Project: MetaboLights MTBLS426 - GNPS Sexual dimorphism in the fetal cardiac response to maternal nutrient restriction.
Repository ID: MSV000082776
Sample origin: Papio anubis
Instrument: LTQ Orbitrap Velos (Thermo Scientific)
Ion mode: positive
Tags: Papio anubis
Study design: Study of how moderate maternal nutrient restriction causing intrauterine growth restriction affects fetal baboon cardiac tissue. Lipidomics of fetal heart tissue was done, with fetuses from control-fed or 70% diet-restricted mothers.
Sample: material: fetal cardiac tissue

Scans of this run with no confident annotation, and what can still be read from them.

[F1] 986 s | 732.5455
133.0858;100.0 "C6H13O3+" / 177.1119;24.3 "C8H17O4+" / 184.0729;17.9 "C9H12O4+•" / 131.0701;6.0 "C6H11O3+" / 175.0962;3.7 / 221.1382;2.9 / 117.0906;1.8 / 547.3348;1.0 / 265.1644;1.0
Annotation: [M+NH4]+ of C36H74O13; a weak lead is CCCCCCCCCCCCOCCOCCOCCOCCOCCOCCOCCOCCOCCOCCOCCOCCO or something close to it. Likely class: Organooxygen compounds. (p = 0.56).
Chance of each structure for C36H74O13 [M+NH4]+: 0.56 CCCCCCCCCCCCOCCOCCOCCOCCOCCOCCOCCOCCOCCOCCOCCOCCO; 0.44 something else

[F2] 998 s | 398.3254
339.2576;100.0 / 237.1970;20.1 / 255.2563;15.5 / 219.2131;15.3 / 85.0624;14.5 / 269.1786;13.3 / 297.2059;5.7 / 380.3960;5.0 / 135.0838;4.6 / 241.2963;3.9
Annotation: Tentative composition C23H44NO4+. Some main peaks are unassigned, so the spectrum may be mixed.

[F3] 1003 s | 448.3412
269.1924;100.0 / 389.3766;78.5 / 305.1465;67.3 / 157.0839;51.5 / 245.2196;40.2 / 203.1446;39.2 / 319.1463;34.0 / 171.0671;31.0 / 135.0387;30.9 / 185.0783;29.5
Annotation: Tentative composition C27H46NO4+. Some main peaks are unassigned, so the spectrum may be mixed.

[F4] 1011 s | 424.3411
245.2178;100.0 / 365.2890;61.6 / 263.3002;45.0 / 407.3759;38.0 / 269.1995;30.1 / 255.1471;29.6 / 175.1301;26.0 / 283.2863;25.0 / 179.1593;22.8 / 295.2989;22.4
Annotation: Tentative composition C25H46NO4+. Some main peaks are unassigned, so the spectrum may be mixed.

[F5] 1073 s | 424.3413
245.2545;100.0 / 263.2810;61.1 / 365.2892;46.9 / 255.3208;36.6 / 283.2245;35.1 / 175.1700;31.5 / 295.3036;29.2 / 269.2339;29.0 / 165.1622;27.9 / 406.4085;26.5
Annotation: Tentative composition C25H46NO4+.

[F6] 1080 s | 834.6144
133.0858;100.0 "C6H13O3+" / 177.1119;24.2 "C8H17O4+" / 184.0730;18.9 "C9H12O4+•" / 131.0700;5.3 "C6H11O3+" / 175.0963;3.4 / 221.1381;2.9 / 117.0907;2.4
Annotation: Likely formula C41H84O15 ([M+NH4]+, ion C41H88NO15+). (p = 0.74).
Chance of each structure for C41H84O15 [M+NH4]+: 0.30 CCCCCCCCCCCCCOCCOCCOCCOCCOCCOCCOCCOCCOCCOCCOCCOCCOCCOCCO; 0.09 CC(C)CCCCCCCCCCOCCOCCOCCOCCOCCOCCOCCOCCOCCOCCOCCOCCOCCOCCO; 0.61 something else

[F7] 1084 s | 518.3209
459.2474;100.0 "C21H41NaO7P+ (loss of C3H9N)" / 146.9817;65.4 "C2H5NaO4P+" / 313.2733;38.7 "C19H37O3+" / 518.3207;34.9 "precursor" / 462.2819;3.5 / 104.1067;3.1 / 335.2557;2.5 / 184.0729;1.7 / 480.2929;1.5 / 168.1380;1.0
Annotation: A weak lead: LPC 16:0, C24H50NO7P, [M+Na]+. (p = 0.64)

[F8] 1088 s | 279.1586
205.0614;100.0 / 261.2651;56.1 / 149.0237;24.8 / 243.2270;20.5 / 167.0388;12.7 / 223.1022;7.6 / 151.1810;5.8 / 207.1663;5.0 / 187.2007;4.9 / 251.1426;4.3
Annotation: The ion is C16H23O4+. This scan alone may not settle the call. Some main peaks are unassigned, so the spectrum may be mixed.

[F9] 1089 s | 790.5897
133.0857;100.0 "C6H13O3+" / 184.0730;23.9 "C9H12O4+•" / 177.1119;22.5 "C8H17O4+" / 605.5499;7.1 / 131.0702;5.4 "C6H11O3+" / 175.0960;3.6 / 221.1384;3.0 / 117.0910;1.7 / 185.0766;1.7
Annotation: Likely formula C39H80O14 ([M+NH4]+, ion C39H84NO14+). Likely class: Organooxygen compounds. (p = 0.79).
Chance of each structure for C39H80O14 [M+NH4]+: 0.29 CCCCCCCCCCCCCOCCOCCOCCOCCOCCOCCOCCOCCOCCOCCOCCOCCOCCO; 0.11 CC(C)CCCCCCCCCCOCCOCCOCCOCCOCCOCCOCCOCCOCCOCCOCCOCCOCCO; 0.60 something else

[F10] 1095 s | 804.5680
605.5238;100.0 / 769.7593;40.6 / 587.4016;38.7 "C28H59O12+" / 786.6396;21.5 / 619.7479;12.1 / 787.6710;11.8 / 745.6679;11.5 / 235.1625;9.5 / 547.4581;7.4 "C31H63O7+" / 499.4285;4.7
Annotation: The ion is C39H82NO15+. This scan alone may not settle the call. (p = 0.92)

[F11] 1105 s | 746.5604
133.0858;100.0 "C6H13O3+" / 177.1120;22.5 "C8H17O4+" / 184.0731;17.8 "C9H12O4+•" / 131.0702;4.7 "C6H11O3+" / 175.0963;3.3 / 221.1380;2.5 / 117.0910;1.6
Annotation: [M+NH4]+ of C37H76O13; a weak lead is CCCCCCCCCCCCCOCCOCCOCCOCCOCCOCCOCCOCCOCCOCCOCCOCCO or something close to it. (p = 0.56).
Chance of each structure for C37H76O13 [M+NH4]+: 0.56 CCCCCCCCCCCCCOCCOCCOCCOCCOCCOCCOCCOCCOCCOCCOCCOCCO; 0.44 something else

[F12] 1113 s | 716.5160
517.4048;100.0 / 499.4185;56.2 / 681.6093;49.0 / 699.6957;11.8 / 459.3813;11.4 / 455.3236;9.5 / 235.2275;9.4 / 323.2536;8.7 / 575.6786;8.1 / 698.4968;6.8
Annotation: The ion is C35H74NO13+. This scan alone may not settle the call.

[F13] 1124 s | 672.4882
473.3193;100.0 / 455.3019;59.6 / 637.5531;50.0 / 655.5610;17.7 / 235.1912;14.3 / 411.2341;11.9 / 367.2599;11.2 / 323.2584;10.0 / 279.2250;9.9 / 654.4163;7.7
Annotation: The ion is C33H70NO12+. This scan alone may not settle the call.

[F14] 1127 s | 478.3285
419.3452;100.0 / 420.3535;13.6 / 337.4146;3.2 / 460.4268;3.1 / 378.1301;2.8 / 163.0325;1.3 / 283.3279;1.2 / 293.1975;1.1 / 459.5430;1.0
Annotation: The ion is C24H49NO6P+. This scan alone may not settle the call. Some main peaks are unassigned, so the spectrum may be mixed.

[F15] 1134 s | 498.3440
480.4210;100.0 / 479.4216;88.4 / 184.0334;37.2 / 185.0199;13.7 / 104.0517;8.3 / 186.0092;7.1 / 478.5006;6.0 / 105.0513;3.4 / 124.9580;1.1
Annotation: Tentative composition C24H51NO7P+. What was isolated is the M+2 isotope of that ion.

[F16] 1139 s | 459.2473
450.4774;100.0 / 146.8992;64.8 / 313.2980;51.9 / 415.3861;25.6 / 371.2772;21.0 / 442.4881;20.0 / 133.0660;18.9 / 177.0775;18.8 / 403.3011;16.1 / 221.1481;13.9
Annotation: Tentative composition C21H41NaO7P+. This scan alone may not settle the call. Some main peaks are unassigned, so the spectrum may be mixed.

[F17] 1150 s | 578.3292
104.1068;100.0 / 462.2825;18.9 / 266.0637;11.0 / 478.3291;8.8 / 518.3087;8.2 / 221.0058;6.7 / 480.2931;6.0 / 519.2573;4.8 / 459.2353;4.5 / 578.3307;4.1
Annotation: Fragments with one fitting formula: 104.1068 C5H14NO+. Commonly read as 104.1068 (choline), though other structures fit. Formula candidates: C29H49NNaO9+, score 0.09. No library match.

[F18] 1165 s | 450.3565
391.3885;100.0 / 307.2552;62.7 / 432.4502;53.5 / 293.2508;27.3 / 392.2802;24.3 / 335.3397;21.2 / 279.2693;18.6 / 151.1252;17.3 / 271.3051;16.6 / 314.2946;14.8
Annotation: The ion is C27H48NO4+. This scan alone may not settle the call. Some main peaks are unassigned, so the spectrum may be mixed.

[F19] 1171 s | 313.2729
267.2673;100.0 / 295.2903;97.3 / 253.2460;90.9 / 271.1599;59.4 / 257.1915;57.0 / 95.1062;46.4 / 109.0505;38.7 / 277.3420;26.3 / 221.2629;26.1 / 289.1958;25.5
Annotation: Tentative composition C19H37O3+. Some main peaks are unassigned, so the spectrum may be mixed.

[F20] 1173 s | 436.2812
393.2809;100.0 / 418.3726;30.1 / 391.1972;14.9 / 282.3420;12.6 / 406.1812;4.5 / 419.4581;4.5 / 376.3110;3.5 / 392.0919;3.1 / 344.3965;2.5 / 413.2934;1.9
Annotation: The ion is C21H43NO6P+. This scan alone may not settle the call. Some main peaks are unassigned, so the spectrum may be mixed.

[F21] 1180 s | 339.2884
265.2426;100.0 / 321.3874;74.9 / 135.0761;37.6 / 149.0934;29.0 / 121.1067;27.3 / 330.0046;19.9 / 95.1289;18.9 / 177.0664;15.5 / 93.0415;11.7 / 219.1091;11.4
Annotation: The ion is C21H39O3+. This scan alone may not settle the call. Some main peaks are unassigned, so the spectrum may be mixed.

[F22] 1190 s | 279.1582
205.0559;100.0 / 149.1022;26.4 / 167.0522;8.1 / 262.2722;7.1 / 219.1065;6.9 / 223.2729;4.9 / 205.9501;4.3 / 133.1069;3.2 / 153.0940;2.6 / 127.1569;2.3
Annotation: The ion is C16H23O4+. This scan alone may not settle the call. Some main peaks are unassigned, so the spectrum may be mixed.

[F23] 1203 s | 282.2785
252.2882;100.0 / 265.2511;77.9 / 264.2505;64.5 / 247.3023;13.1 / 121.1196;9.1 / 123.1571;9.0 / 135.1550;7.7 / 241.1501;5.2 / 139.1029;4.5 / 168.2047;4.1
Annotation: Tentative composition C18H36NO+. Some main peaks are unassigned, so the spectrum may be mixed.

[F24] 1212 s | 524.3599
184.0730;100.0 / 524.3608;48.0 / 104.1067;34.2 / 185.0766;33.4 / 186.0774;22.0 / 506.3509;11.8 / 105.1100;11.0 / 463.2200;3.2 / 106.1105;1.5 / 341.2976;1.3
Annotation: Tentative composition C26H53NO7P+. What was isolated is the M+2 isotope of that ion. (p = 0.83)

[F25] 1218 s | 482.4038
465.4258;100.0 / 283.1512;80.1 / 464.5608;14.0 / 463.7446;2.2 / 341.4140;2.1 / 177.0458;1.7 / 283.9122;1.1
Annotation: The ion is C25H56NO7+. This scan alone may not settle the call. Some main peaks are unassigned, so the spectrum may be mixed.

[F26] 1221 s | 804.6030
133.0858;100.0 "C6H13O3+" / 177.1119;20.1 "C8H17O4+" / 184.0730;17.9 "C9H12O4+•" / 131.0701;6.0 "C6H11O3+" / 175.0962;3.5 / 221.1389;2.3 / 117.0908;2.2 / 102.0908;1.4
Annotation: [M+NH4]+ of C40H82O14; a weak lead is CCCCCCCCCCCCCCOCCOCCOCCOCCOCCOCCOCCOCCOCCOCCOCCOCCOCCO or something close to it. Likely class: Organooxygen compounds. (p = 0.51).
Chance of each structure for C40H82O14 [M+NH4]+: 0.51 CCCCCCCCCCCCCCOCCOCCOCCOCCOCCOCCOCCOCCOCCOCCOCCOCCOCCO; 0.49 something else

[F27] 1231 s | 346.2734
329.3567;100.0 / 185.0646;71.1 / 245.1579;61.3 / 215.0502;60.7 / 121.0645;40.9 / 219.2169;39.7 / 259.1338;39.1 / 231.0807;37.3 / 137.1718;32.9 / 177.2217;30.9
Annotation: Tentative composition C22H36NO2+. Some main peaks are unassigned, so the spectrum may be mixed.

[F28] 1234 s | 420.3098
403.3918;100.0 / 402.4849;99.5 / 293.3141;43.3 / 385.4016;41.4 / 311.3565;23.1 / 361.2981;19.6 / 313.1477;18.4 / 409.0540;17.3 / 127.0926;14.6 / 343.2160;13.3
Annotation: Tentative composition C25H42NO4+. Some main peaks are unassigned, so the spectrum may be mixed.

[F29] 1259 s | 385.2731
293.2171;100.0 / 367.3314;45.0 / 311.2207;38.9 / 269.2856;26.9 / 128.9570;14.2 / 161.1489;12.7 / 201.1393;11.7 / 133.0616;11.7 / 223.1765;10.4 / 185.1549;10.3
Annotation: The ion is C25H37O3+. This scan alone may not settle the call. Some main peaks are unassigned, so the spectrum may be mixed.

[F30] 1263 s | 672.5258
133.0860;100.0 "C6H13O3+" / 177.1121;26.2 "C8H17O4+" / 184.0733;25.4 "C9H12O4+•" / 459.2820;3.8 / 131.0702;3.5 / 221.1384;3.3 / 175.0968;2.4 / 371.2291;1.2 / 117.0907;1.1 / 415.2520;1.1
Annotation: [M+NH4]+ of C34H70O11; a weak lead is CCCCCCCCCCCCCCOCCOCCOCCOCCOCCOCCOCCOCCOCCOCCO or something close to it. Likely class: Organooxygen compounds. (p = 0.54).
Chance of each structure for C34H70O11 [M+NH4]+: 0.54 CCCCCCCCCCCCCCOCCOCCOCCOCCOCCOCCOCCOCCOCCOCCO; 0.46 something else

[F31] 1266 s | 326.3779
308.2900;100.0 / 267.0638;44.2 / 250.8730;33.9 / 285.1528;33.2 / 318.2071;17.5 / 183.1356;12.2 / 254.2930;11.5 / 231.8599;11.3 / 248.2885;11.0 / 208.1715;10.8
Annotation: Tentative composition C22H48N+. Some main peaks are unassigned, so the spectrum may be mixed.

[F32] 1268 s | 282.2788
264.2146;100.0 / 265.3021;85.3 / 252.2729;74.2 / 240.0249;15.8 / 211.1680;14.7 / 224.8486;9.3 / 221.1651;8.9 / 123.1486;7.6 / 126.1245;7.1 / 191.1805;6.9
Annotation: Tentative composition C18H36NO+. Some main peaks are unassigned, so the spectrum may be mixed.

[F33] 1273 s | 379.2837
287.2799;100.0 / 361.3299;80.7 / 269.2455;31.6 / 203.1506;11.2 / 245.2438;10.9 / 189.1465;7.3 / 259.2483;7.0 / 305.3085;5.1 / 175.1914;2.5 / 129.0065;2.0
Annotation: The ion is C23H39O4+. This scan alone may not settle the call. Some main peaks are unassigned, so the spectrum may be mixed.

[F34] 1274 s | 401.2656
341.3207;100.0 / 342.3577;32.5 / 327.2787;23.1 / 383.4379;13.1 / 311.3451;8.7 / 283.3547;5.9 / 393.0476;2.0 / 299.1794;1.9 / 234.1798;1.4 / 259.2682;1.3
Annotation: The ion is C23H38NaO4+. Another ion of the same compound would help confirm this. Some main peaks are unassigned, so the spectrum may be mixed.
